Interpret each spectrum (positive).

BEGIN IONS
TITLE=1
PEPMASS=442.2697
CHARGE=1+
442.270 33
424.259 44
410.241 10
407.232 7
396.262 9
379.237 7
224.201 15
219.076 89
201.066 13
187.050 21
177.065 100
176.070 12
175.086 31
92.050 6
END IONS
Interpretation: Best ion formula, uncertain: C25H36N3O4+. Estimated probability 0.81. It comes off at 53.1 min.
Fragment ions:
- 92.050 C6H6N+
- 175.086 C10H11N2O+
- 176.070 C10H10NO2+
- 177.065 C9H9N2O2+
- 187.050 C10H7N2O2+
- 201.066 C11H9N2O2+
- 219.076 C11H11N2O3+
- 224.201 C14H26NO+
- 379.237 C24H31N2O2+ (CH5NO2 lost)
- 396.262 C24H34N3O2+ (CH2O2 lost)
- 407.232 C25H31N2O3+ (H2O + NH3 lost)
- 410.241 C24H32N3O3+ (CH4O lost)
- 424.259 C25H34N3O3+ (H2O lost)
- 442.270 C25H36N3O4+ (precursor)

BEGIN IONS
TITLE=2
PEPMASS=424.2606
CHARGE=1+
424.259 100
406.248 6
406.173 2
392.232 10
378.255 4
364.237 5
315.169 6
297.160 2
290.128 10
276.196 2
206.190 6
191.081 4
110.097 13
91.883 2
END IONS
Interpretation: Best ion formula, uncertain: C25H34N3O3+. Estimated probability 0.53. It comes off at 54.8 min.
Fragment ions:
- 110.097 C7H12N+
- 191.081 C10H11N2O2+
- 206.190 C14H24N+
- 276.196 C17H26NO2+
- 297.160 C18H21N2O2+
- 315.169 C18H23N2O3+
- 364.237 C23H30N3O+ (C2H4O2 lost)
- 378.255 C24H32N3O+ (CH2O2 lost)
- 392.232 C24H30N3O2+ (CH4O lost)
- 406.248 C25H32N3O2+ (H2O lost)
- 424.259 C25H34N3O3+ (precursor)

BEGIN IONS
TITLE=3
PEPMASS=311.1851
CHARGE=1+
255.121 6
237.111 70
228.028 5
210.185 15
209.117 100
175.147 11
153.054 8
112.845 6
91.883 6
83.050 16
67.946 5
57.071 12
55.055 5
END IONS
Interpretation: C17H27O5+; most likely C17H26O5 as [M+H]+. No structure assigned. Estimated probability 0.79. It comes off at 57.9 min.
Fragment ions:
- 55.055 C4H7+
- 57.071 C4H9+
- 83.050 C5H7O+
- 153.054 C8H9O3+
- 175.147 C13H19+
- 209.117 C12H17O3+
- 237.111 C13H17O4+ (C4H10O lost)
- 255.121 C13H19O5+ (C4H8 lost)

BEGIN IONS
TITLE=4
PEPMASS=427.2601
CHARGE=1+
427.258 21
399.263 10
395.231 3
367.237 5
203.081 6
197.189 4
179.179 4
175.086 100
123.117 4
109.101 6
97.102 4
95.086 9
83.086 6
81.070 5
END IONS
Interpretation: The ion is C25H35N2O4+. This scan alone may not settle the call. Estimated probability 0.95. It comes off at 54.9 min.
Possible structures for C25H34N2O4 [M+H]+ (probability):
- CCCCCCCCCCCC1=C(O)C(=O)C=C(Nc2ccc(NC(C)=O)cc2)C1=O 0.11
- something else 0.89
Fragment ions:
- 81.070 C6H9+
- 83.086 C6H11+
- 95.086 C7H11+
- 109.101 C8H13+
- 123.117 C9H15+
- 175.086 C10H11N2O+
- 197.189 C13H25O+
- 203.081 C11H11N2O2+
- 367.237 C23H31N2O2+ (C2H4O2 lost)
- 399.263 C24H35N2O3+ (CO lost)
- 427.258 C25H35N2O4+ (precursor)

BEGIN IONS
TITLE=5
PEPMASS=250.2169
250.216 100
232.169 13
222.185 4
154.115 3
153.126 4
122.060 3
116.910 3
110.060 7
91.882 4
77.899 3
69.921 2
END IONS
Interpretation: Best ion formula, uncertain: C16H28NO+. This spectrum alone may not be enough to confirm it. It comes off at 55.3 min.

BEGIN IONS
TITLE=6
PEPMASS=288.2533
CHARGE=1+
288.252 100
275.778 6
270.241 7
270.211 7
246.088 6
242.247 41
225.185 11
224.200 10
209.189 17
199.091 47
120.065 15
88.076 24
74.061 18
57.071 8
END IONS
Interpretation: C16H34NO3+; most likely C16H33NO3 as [M+H]+. No structure assigned. Estimated probability 0.86. It comes off at 57.6 min.
Possible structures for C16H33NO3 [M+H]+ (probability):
- 2-(dodecylamino)-4-hydroxybutanoic acid, CCCCCCCCCCCCNC(CCO)C(=O)O 0.38
- 2-[dodecyl(2-hydroxyethyl)amino]acetic acid, CCCCCCCCCCCCN(CCO)CC(=O)O 0.03
- something else 0.59
Fragment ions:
- 57.071 C4H9+
- 74.061 C3H8NO+
- 88.076 C4H10NO+
- 120.065 C4H10NO3+
- 209.189 C14H25O+ (C2H9NO2 lost)
- 224.200 C14H26NO+ (C2H8O2 lost)
- 225.185 C14H25O2+ (C2H9NO lost)
- 242.247 C15H32NO+ (CH2O2 lost)
- 270.241 C16H32NO2+ (H2O lost)
- 288.252 C16H34NO3+ (precursor)

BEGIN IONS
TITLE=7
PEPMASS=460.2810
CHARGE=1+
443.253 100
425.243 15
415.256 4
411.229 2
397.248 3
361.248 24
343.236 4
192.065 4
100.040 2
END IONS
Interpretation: Best ion formula, uncertain: C25H38N3O5+. Another ion of the same compound would help confirm this. Estimated probability 0.59. It comes off at 55.8 min.
Fragment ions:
- 192.065 C10H10NO3+
- 361.248 C21H33N2O3+ (C4H5NO2 lost)
- 425.243 C25H33N2O4+ (H2O + NH3 lost)
- 443.253 C25H35N2O5+ (NH3 lost)

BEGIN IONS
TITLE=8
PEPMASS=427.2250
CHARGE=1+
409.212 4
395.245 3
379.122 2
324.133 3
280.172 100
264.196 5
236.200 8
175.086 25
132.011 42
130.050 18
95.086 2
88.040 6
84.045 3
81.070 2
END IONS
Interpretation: Small ions: 130.050 C5H8NO3+, 88.040 C3H6NO2+. Tentative formulas, best first: C21H35N2O5S+ 0.23. It comes off at 53.2 min.

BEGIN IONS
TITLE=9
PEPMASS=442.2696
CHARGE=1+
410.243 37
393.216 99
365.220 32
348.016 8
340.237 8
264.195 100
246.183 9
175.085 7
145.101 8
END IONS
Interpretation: C25H36N3O4+; most likely C25H35N3O4 as [M+H]+. No structure assigned. Estimated probability 0.71. It comes off at 54.6 min.
Fragment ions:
- 145.101 C11H13+
- 175.085 C10H11N2O+
- 246.183 C16H24NO+
- 264.195 C16H26NO2+
- 340.237 C21H30N3O+
- 365.220 C23H29N2O2+ (C2H7NO2 lost)
- 393.216 C24H29N2O3+ (CH7NO lost)
- 410.243 C24H32N3O3+ (CH4O lost)

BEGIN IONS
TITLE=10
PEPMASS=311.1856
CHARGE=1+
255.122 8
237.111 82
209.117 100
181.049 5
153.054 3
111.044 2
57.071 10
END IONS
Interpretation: C17H27O5+; most likely C17H26O5 as [M+H]+. No structure assigned. Estimated probability 0.83. It comes off at 57.4 min.
Fragment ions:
- 57.071 C4H9+
- 181.049 C9H9O4+
- 209.117 C12H17O3+
- 237.111 C13H17O4+ (C4H10O lost)
- 255.122 C13H19O5+ (C4H8 lost)

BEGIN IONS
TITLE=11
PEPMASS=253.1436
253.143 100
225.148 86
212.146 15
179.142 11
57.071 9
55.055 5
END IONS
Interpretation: Best ion formula, uncertain: C14H21O4+. Estimated probability 0.68. It comes off at 56.9 min.
Fragment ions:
- 55.055 C4H7+
- 57.071 C4H9+
- 179.142 C12H19O+ (C2H2O3 lost)
- 225.148 C13H21O3+ (CO lost)
- 253.143 C14H21O4+ (precursor)

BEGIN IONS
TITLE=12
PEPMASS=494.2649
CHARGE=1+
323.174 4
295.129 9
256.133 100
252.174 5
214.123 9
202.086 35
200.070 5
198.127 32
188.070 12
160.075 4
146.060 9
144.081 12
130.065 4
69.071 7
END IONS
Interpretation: C28H36N3O5+; most likely C28H35N3O5 as [M+H]+. No structure assigned. Estimated probability 0.85. It comes off at 53.6 min.
Fragment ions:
- 69.071 C5H9+
- 130.065 C9H8N+
- 144.081 C10H10N+
- 146.060 C9H8NO+
- 160.075 C10H10NO+
- 188.070 C11H10NO2+
- 198.127 C14H16N+
- 200.070 C12H10NO2+
- 202.086 C12H12NO2+
- 214.123 C14H16NO+
- 252.174 C18H22N+
- 256.133 C16H18NO2+
- 295.129 C14H19N2O5+
- 323.174 C20H23N2O2+

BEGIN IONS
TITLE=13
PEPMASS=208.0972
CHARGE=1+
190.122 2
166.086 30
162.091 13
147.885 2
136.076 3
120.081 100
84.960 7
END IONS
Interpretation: [M+H]+ of C11H13NO3; best candidate, uncertain: N-acetylphenylalanine, CC(=O)NC(Cc1ccccc1)C(=O)O. Likely class: Carboxylic acids and derivatives. Estimated probability 0.61. It comes off at 54.9 min.
Possible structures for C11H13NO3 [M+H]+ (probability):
- N-acetylphenylalanine, CC(=O)NC(Cc1ccccc1)C(=O)O 0.61
- something else 0.39
Fragment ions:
- 120.081 C8H10N+ (C3H4O3 lost)
- 162.091 C10H12NO+ (CH2O2 lost)
- 166.086 C9H12NO2+ (C2H2O lost)

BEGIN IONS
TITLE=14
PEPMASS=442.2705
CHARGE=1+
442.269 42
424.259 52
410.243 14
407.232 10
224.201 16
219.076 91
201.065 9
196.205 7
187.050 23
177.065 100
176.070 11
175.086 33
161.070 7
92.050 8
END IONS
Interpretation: Best ion formula, uncertain: C25H36N3O4+. Estimated probability 0.81. It comes off at 56.4 min.
Fragment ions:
- 92.050 C6H6N+
- 161.070 C9H9N2O+
- 175.086 C10H11N2O+
- 176.070 C10H10NO2+
- 177.065 C9H9N2O2+
- 187.050 C10H7N2O2+
- 196.205 C13H26N+
- 201.065 C11H9N2O2+
- 219.076 C11H11N2O3+
- 224.201 C14H26NO+
- 407.232 C25H31N2O3+ (H2O + NH3 lost)
- 410.243 C24H32N3O3+ (CH4O lost)
- 424.259 C25H34N3O3+ (H2O lost)
- 442.269 C25H36N3O4+ (precursor)

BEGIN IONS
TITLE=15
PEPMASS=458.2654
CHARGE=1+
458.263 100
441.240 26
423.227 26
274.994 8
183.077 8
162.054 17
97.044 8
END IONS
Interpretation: [M+NH4]+ of C25H32N2O5; best candidate, uncertain: Ifetroban, CCCCCNC(=O)c1coc(C2C3CCC(O3)C2Cc2ccccc2CCC(=O)O)n1. Estimated probability 0.52. It comes off at 56.1 min.
Possible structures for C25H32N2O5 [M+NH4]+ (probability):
- Ifetroban, CCCCCNC(=O)c1coc(C2C3CCC(O3)C2Cc2ccccc2CCC(=O)O)n1 0.52
- something else 0.48
Fragment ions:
- 162.054 C9H8NO2+
- 183.077 C8H11N2O3+
- 423.227 C25H31N2O4+ (H2O + NH3 lost)
- 441.240 C25H33N2O5+ (NH3 lost)
- 458.263 C25H36N3O5+ (precursor)

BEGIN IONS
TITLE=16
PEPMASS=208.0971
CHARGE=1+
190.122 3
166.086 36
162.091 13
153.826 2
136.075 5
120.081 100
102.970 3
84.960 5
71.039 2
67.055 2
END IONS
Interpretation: [M+H]+ of C11H13NO3; best candidate, uncertain: N-acetylphenylalanine, CC(=O)NC(Cc1ccccc1)C(=O)O. Likely class: Carboxylic acids and derivatives. Estimated probability 0.61. It comes off at 54.4 min.
Possible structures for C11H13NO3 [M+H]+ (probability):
- N-acetylphenylalanine, CC(=O)NC(Cc1ccccc1)C(=O)O 0.61
- something else 0.39
Fragment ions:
- 120.081 C8H10N+ (C3H4O3 lost)
- 136.075 C8H10NO+ (C3H4O2 lost)
- 162.091 C10H12NO+ (CH2O2 lost)
- 166.086 C9H12NO2+ (C2H2O lost)

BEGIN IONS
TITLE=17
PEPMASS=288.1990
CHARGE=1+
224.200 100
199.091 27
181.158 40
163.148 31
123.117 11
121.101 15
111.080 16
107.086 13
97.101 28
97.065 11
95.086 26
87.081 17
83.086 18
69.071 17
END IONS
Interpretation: C15H30NO2S+; most likely C15H29NO2S as [M+H]+. No structure assigned. Estimated probability 0.70. It comes off at 54.6 min.
Fragment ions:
- 69.071 C5H9+
- 83.086 C6H11+
- 87.081 C5H11O+
- 95.086 C7H11+
- 97.065 C6H9O+
- 97.101 C7H13+
- 107.086 C8H11+
- 111.080 C7H11O+
- 121.101 C9H13+
- 123.117 C9H15+
- 163.148 C12H19+
- 181.158 C12H21O+
- 224.200 C14H26NO+ (CH4OS lost)

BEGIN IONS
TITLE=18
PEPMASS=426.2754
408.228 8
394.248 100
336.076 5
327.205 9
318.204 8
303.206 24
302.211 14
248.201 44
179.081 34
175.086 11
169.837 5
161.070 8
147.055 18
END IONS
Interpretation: C25H36N3O3+; most likely C25H35N3O3 as [M+H]+. No structure assigned. Estimated probability 0.86. It comes off at 54.1 min.
Fragment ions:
- 147.055 C8H7N2O+
- 161.070 C9H9N2O+
- 175.086 C10H11N2O+
- 179.081 C9H11N2O2+
- 248.201 C16H26NO+
- 302.211 C19H28NO2+
- 303.206 C18H27N2O2+
- 318.204 C19H28NO3+
- 327.205 C20H27N2O2+ (C5H9NO lost)
- 394.248 C24H32N3O2+ (CH4O lost)

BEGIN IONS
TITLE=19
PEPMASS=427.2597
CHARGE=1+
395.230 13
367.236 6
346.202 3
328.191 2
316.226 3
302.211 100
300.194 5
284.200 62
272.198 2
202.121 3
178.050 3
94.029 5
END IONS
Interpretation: C25H35N2O4+; most likely C25H34N2O4 as [M+H]+. No structure assigned. Estimated probability 0.88. It comes off at 56.9 min.
Fragment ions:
- 94.029 C5H4NO+
- 284.200 C19H26NO+
- 300.194 C19H26NO2+
- 302.211 C19H28NO2+
- 367.236 C23H31N2O2+ (C2H4O2 lost)
- 395.230 C24H31N2O3+ (CH4O lost)

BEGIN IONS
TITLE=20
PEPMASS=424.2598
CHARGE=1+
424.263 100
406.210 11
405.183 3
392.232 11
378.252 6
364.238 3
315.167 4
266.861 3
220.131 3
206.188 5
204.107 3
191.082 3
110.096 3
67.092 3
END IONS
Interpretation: Mass differences fit CH4O to 392.232, CH2O2 to 378.252, C2H4O2 to 364.238. Small ions: 110.096 C7H12N+. It comes off at 56.1 min.

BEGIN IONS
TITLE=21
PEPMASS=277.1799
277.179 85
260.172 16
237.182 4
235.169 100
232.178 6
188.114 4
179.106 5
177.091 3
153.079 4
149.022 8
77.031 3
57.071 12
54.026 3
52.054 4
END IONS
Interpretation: C17H25O3+; most likely C17H24O3 as [M+H]+. No structure assigned. Estimated probability 0.87. It comes off at 56.7 min.
Possible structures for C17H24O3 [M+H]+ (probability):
- (2,6-ditert-butyl-4-formylphenyl) acetate, CC(=O)Oc1c(C(C)(C)C)cc(C=O)cc1C(C)(C)C 0.23
- 3,5-Di-tert-butyl-4-hydroxycinnamic acid, (E)-, CC(C)(C)c1cc(C=CC(=O)O)cc(C(C)(C)C)c1O 0.08
- (3,6-ditert-butyl-2-formylphenyl) acetate, CC(=O)Oc1c(C(C)(C)C)ccc(C(C)(C)C)c1C=O 0.05
- something else 0.64
Fragment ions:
- 57.071 C4H9+
- 149.022 C8H5O3+
- 179.106 C11H15O2+ (C6H10O lost)
- 235.169 C15H23O2+ (C2H2O lost)
- 277.179 C17H25O3+ (precursor)

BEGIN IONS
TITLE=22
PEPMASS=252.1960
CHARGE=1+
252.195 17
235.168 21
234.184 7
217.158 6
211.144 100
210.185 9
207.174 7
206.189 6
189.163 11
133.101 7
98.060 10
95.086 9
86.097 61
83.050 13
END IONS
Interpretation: The ion is C15H26NO2+. Estimated probability 1.00. It comes off at 57.4 min.
Fragment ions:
- 83.050 C5H7O+
- 86.097 C5H12N+
- 95.086 C7H11+
- 98.060 C5H8NO+
- 133.101 C10H13+
- 189.163 C14H21+ (CH5NO2 lost)
- 206.189 C14H24N+ (CH2O2 lost)
- 207.174 C14H23O+ (CH3NO lost)
- 210.185 C13H24NO+ (C2H2O lost)
- 217.158 C15H21O+ (H2O + NH3 lost)
- 234.184 C15H24NO+ (H2O lost)
- 235.168 C15H23O2+ (NH3 lost)
- 252.195 C15H26NO2+ (precursor)

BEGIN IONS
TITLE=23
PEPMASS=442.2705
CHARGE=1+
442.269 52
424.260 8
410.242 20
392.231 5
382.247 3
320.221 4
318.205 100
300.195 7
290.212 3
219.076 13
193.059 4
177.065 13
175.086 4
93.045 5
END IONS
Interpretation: Best ion formula, uncertain: C25H36N3O4+. This scan alone may not settle the call. Estimated probability 0.90. It comes off at 56.9 min.
Fragment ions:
- 93.045 C5H5N2+
- 175.086 C10H11N2O+
- 177.065 C9H9N2O2+
- 219.076 C11H11N2O3+
- 300.195 C19H26NO2+
- 318.205 C19H28NO3+
- 320.221 C19H30NO3+
- 392.231 C24H30N3O2+ (CH6O2 lost)
- 410.242 C24H32N3O3+ (CH4O lost)
- 424.260 C25H34N3O3+ (H2O lost)
- 442.269 C25H36N3O4+ (precursor)

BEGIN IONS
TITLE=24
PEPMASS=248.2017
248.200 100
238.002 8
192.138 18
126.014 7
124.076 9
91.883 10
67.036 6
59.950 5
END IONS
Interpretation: Best ion formula, uncertain: C16H26NO+. It comes off at 56.4 min.

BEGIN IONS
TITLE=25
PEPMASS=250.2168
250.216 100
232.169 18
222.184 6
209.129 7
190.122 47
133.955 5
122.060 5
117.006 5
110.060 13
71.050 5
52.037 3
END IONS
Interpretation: Best ion formula, uncertain: C16H28NO+. This scan alone may not settle the call. It comes off at 55.7 min.

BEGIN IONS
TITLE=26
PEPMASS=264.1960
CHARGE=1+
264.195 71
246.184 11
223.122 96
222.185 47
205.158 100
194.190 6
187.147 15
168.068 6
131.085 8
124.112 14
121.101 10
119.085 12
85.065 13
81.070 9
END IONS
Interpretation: Best ion formula, uncertain: C16H26NO2+. Estimated probability 0.61. It comes off at 58.3 min.
Fragment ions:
- 81.070 C6H9+
- 85.065 C5H9O+
- 119.085 C9H11+
- 121.101 C9H13+
- 124.112 C8H14N+
- 131.085 C10H11+
- 187.147 C14H19+ (C2H7NO2 lost)
- 194.190 C13H24N+ (C3H2O2 lost)
- 205.158 C14H21O+ (C2H5NO lost)
- 222.185 C14H24NO+ (C2H2O lost)
- 246.184 C16H24NO+ (H2O lost)
- 264.195 C16H26NO2+ (precursor)

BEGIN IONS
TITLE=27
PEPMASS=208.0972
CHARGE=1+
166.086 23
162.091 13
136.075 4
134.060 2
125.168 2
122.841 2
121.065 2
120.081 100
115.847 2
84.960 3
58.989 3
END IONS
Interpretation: [M+H]+ of C11H13NO3; best candidate, uncertain: N-acetylphenylalanine, CC(=O)NC(Cc1ccccc1)C(=O)O. Likely class: Carboxylic acids and derivatives. Estimated probability 0.61. It comes off at 54.0 min.
Possible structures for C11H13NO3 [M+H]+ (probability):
- N-acetylphenylalanine, CC(=O)NC(Cc1ccccc1)C(=O)O 0.61
- something else 0.39
Fragment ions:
- 120.081 C8H10N+ (C3H4O3 lost)
- 162.091 C10H12NO+ (CH2O2 lost)
- 166.086 C9H12NO2+ (C2H2O lost)

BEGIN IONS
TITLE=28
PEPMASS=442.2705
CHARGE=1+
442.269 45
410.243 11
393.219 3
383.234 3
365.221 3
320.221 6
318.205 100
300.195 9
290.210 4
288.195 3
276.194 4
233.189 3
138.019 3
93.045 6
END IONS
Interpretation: Mass differences fit CH4O to 410.243. Tentative formulas, best first: C23H41NO5P+ 0.26; C25H36N3O4+ 0.19. It comes off at 58.2 min.

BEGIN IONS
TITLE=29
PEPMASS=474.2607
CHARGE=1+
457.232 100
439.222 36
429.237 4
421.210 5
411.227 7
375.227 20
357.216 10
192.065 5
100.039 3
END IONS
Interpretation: Best ion formula, uncertain: C25H36N3O6+. Estimated probability 0.64. It comes off at 55.2 min.
Fragment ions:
- 192.065 C10H10NO3+
- 357.216 C21H29N2O3+
- 375.227 C21H31N2O4+ (C4H5NO2 lost)
- 411.227 C24H31N2O4+ (CH5NO2 lost)
- 421.210 C25H29N2O4+ (2 H2O + NH3 lost)
- 439.222 C25H31N2O5+ (H2O + NH3 lost)
- 457.232 C25H33N2O6+ (NH3 lost)

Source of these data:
Source: Streptomyces coelicolor
Mass spectrometer: Diones UltiMate 3000
Study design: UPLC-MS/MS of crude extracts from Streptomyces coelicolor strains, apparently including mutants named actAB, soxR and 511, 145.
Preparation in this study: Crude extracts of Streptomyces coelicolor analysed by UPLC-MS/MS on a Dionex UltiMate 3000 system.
Dataset: Streptomyces data August 2019
